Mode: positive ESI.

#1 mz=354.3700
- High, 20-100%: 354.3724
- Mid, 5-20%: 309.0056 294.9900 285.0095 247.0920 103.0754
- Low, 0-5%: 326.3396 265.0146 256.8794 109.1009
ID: Neutral losses: C2H4 to 326.3396. Small ions: 109.1009 C8H13+. RT = 2.6 min

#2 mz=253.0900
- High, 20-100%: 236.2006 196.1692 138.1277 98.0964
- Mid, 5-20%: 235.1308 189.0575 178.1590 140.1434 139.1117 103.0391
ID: Small ions: 103.0391 C4H7O3+. RT = 2.7 min

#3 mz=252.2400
- High, 20-100%: 252.2439 [C15H30N3+ (precursor)] 153.1384 [C9H17N2+ (C6H13N lost)] 140.1433 [C9H18N+ (C6H12N2 lost)]
- Mid, 5-20%: 234.1448 234.1113 234.0756 195.1852 [C12H23N2+ (C3H7N lost)] 180.1743 [C12H22N+ (C3H8N2 lost)] 138.1276 [C9H16N+ (C6H14N2 lost)]
- Low, 0-5%: 155.1541 [C9H19N2+ (C6H11N lost)]
ID: Likely formula C15H29N3 ([M+H]+, ion C15H30N3+). RT = 2.7 min

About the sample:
Species: Homo sapiens
Instrument: LTQ Orbitrap Velos
Run details: time: 24 h; material: primary human airway epithelial cells; method: lipidomics LC-MS/MS positive mode, HSS T3 column, LTQ Orbitrap Velos; treatment: icMERS-CoV infection
Study: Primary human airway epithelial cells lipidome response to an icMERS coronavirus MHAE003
